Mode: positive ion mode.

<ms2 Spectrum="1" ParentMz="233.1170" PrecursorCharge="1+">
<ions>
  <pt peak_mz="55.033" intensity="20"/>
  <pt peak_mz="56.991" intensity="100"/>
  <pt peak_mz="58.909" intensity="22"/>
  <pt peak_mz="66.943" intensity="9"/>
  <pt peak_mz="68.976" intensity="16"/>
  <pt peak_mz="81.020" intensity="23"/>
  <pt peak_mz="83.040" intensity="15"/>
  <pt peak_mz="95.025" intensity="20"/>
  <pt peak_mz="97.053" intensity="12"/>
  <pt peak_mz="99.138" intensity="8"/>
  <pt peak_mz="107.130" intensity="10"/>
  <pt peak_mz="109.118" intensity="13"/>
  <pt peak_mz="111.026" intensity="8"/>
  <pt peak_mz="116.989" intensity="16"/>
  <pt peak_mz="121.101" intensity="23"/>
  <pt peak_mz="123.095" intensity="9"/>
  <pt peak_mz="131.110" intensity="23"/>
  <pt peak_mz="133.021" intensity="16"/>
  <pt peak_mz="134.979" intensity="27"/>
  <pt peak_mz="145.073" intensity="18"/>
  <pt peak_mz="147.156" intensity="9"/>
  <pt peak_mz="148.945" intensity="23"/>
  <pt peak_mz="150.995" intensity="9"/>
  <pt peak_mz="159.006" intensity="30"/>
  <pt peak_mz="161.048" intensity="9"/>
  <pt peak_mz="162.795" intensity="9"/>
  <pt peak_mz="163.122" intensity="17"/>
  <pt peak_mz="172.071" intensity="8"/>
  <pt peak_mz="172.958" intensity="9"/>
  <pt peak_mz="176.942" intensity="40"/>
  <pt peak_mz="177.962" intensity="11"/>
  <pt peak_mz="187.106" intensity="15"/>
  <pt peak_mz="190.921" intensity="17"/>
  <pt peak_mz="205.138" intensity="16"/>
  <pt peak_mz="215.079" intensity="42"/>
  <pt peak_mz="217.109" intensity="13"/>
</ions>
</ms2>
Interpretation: No confident formula. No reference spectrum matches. It comes off at 35.9 min.

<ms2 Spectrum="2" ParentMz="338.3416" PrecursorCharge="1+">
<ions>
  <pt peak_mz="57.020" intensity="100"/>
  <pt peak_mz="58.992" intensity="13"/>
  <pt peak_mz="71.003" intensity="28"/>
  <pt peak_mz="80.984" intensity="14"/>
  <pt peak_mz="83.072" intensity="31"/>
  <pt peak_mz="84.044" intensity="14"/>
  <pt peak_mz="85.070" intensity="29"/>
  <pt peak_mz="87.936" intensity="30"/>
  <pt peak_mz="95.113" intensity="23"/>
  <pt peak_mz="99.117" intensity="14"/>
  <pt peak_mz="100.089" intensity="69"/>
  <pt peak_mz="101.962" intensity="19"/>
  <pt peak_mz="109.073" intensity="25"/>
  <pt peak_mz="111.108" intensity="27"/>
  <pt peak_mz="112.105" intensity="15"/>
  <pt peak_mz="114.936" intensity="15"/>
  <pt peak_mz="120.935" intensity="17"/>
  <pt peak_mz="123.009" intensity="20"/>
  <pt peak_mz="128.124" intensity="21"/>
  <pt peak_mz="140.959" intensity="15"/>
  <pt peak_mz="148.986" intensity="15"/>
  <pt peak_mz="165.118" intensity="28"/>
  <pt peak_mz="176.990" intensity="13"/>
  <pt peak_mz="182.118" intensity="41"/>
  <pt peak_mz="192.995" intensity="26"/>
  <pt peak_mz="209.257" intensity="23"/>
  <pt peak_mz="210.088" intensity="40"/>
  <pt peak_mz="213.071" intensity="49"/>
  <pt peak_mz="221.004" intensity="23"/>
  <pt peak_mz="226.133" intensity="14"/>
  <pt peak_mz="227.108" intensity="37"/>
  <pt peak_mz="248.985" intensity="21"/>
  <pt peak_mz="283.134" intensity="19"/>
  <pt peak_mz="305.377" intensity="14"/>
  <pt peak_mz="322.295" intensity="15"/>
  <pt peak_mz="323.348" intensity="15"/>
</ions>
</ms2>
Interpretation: Tentative composition C22H44NO+. Some main peaks are unassigned, so the spectrum may be mixed. It comes off at 35.9 min.

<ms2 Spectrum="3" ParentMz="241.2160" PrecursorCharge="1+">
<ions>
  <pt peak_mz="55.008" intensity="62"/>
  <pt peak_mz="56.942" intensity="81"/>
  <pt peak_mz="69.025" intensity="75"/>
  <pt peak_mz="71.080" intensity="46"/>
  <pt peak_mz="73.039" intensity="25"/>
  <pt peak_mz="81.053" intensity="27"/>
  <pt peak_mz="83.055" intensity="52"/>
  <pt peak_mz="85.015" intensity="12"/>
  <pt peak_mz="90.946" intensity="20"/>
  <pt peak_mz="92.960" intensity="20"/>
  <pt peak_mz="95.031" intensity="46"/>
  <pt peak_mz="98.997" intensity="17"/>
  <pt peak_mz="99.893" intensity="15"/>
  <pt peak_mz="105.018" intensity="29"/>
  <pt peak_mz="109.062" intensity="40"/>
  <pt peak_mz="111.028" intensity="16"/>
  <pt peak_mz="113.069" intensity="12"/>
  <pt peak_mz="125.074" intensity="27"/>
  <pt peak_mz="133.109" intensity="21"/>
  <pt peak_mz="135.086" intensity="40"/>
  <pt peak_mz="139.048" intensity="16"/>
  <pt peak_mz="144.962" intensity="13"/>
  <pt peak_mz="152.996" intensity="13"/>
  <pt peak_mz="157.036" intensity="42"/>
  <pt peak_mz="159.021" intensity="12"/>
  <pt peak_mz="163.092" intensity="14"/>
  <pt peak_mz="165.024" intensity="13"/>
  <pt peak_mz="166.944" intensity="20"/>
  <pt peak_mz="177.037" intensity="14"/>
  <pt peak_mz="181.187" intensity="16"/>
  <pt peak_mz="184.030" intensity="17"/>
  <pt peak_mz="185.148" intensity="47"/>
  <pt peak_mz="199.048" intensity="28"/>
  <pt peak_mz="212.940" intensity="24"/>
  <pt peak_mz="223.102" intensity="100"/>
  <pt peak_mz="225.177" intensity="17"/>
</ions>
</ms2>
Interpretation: No confident formula. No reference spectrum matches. It comes off at 35.9 min.

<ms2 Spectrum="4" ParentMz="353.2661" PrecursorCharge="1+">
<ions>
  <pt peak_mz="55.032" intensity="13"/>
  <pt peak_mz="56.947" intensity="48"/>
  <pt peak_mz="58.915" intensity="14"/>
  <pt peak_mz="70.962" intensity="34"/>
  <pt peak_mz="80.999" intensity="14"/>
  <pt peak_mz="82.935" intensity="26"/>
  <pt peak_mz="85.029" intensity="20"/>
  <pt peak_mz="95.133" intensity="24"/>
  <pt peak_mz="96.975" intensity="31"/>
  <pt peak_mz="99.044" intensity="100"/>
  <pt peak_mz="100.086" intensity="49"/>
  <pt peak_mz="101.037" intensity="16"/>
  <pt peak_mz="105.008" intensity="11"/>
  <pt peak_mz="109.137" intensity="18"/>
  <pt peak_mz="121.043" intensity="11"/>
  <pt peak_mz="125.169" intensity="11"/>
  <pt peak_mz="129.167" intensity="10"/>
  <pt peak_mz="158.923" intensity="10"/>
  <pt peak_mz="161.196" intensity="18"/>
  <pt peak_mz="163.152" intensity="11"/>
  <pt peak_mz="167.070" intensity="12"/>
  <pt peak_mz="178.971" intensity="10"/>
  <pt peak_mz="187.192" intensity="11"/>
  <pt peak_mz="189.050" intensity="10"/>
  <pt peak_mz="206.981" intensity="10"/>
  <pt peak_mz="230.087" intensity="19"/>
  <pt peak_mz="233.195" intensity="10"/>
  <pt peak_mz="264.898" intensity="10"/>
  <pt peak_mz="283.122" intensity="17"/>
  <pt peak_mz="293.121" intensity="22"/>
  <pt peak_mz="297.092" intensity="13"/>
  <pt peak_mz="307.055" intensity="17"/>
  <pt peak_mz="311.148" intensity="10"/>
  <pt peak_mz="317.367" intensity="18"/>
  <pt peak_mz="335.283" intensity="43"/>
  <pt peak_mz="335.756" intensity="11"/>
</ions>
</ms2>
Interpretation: No confident formula. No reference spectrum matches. It comes off at 35.9 min.

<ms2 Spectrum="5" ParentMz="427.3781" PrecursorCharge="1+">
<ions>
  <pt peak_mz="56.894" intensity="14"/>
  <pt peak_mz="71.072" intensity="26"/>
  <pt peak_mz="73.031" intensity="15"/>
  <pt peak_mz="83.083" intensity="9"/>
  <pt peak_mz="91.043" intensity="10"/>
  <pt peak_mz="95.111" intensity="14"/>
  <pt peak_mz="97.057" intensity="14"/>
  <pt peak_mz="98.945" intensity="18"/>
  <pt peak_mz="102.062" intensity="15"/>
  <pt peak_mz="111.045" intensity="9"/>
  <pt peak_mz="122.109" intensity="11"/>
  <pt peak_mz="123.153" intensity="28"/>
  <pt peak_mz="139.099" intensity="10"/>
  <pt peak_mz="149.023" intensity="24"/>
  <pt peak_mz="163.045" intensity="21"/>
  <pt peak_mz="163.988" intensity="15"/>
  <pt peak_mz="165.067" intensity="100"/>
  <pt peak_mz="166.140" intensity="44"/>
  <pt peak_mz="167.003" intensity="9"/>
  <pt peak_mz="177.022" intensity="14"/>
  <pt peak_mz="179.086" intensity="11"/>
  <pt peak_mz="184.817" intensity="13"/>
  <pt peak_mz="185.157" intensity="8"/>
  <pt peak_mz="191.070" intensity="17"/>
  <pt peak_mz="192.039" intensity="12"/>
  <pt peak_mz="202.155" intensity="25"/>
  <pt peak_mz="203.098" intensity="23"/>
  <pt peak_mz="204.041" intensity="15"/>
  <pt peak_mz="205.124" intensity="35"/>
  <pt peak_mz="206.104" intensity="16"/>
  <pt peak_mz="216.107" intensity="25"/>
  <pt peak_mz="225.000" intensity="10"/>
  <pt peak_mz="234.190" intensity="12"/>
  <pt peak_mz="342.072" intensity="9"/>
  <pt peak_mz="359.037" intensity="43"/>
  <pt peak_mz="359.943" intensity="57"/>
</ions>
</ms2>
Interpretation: Tentative composition C26H51O4+. Some main peaks are unassigned, so the spectrum may be mixed. It comes off at 35.9 min.

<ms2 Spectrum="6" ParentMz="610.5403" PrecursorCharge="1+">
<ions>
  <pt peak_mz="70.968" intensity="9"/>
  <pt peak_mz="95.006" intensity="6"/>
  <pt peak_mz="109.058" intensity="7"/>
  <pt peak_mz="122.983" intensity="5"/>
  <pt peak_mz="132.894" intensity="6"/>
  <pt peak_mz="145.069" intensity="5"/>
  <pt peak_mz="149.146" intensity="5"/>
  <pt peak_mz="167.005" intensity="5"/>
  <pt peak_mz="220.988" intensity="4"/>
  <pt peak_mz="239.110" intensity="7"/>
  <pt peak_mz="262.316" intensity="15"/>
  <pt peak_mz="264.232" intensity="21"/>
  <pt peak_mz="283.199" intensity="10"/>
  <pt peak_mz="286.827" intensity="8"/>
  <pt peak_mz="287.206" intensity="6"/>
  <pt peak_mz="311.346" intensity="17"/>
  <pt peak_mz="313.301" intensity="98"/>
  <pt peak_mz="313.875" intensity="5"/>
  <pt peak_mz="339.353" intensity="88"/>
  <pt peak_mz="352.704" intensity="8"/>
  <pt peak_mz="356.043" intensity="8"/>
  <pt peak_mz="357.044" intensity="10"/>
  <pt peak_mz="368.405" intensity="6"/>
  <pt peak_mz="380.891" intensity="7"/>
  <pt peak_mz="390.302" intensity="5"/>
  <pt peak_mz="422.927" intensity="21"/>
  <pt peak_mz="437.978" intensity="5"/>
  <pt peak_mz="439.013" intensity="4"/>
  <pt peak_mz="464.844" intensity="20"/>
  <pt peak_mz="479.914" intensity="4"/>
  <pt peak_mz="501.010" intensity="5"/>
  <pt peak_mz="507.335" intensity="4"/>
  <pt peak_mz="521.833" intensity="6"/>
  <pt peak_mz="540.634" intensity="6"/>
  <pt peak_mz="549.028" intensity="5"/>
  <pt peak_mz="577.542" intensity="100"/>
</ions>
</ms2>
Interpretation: Tentative composition C37H72NO5+. Some main peaks are unassigned, so the spectrum may be mixed. It comes off at 35.9 min.

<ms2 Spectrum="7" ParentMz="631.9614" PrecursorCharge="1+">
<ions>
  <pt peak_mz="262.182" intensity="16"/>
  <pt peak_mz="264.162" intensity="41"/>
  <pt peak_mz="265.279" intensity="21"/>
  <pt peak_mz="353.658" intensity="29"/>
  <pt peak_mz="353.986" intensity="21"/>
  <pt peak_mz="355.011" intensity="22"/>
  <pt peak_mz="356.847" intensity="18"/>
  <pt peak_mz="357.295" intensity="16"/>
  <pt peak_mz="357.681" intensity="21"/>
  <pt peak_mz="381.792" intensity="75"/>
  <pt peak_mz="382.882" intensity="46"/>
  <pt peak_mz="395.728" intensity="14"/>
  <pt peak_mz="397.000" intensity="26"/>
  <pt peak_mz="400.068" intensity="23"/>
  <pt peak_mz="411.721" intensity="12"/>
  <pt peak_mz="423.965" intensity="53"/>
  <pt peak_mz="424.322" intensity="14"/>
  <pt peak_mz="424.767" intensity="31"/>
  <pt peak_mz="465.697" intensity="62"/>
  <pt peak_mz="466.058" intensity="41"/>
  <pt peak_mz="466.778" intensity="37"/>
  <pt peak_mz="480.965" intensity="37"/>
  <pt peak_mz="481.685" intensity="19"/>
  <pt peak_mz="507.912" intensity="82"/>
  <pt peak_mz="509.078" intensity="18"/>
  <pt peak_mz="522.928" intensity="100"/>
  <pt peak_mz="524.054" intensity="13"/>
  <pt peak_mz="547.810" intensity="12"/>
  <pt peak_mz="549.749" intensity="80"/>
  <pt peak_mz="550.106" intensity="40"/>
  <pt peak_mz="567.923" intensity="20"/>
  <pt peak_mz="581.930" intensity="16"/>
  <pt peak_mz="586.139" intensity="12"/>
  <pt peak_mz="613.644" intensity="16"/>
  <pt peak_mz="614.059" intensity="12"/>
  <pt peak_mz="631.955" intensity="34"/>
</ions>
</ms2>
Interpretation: Reads as inorganic or metal-containing ion. Confidence 0.65. It comes off at 35.9 min.

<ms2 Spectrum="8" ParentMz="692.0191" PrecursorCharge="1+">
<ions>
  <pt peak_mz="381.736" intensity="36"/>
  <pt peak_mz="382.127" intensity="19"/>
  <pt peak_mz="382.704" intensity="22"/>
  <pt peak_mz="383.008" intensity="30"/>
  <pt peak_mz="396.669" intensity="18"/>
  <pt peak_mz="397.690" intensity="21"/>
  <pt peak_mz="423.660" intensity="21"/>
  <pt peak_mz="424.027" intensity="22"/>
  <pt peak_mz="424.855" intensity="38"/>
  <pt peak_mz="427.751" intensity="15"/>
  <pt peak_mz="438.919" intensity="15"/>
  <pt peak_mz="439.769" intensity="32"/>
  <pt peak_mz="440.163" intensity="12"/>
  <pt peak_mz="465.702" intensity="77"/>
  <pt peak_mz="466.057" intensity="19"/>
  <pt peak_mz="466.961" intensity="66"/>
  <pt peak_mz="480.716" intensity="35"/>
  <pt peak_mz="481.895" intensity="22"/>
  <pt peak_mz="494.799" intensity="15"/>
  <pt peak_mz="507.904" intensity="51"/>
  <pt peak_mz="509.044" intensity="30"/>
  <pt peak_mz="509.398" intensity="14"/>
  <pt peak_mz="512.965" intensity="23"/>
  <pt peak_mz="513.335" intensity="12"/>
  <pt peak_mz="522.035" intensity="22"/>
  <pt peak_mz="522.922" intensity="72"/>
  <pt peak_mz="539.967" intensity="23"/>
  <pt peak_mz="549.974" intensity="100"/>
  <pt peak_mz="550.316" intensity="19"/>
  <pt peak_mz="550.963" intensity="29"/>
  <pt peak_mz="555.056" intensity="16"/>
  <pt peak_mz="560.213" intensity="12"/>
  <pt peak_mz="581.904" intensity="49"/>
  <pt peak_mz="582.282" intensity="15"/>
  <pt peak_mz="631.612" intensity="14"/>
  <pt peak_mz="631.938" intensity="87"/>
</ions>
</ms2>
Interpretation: Reads as inorganic or metal-containing ion. Confidence 0.65. It comes off at 35.9 min.

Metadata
Source: Homo sapiens
Mass spectrometer: Orbitrap Eclipse
Preparation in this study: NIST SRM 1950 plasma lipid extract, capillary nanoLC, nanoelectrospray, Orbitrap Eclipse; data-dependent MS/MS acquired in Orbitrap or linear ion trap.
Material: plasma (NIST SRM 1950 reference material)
Method: MS/MS in quadrupole linear ion trap
Title: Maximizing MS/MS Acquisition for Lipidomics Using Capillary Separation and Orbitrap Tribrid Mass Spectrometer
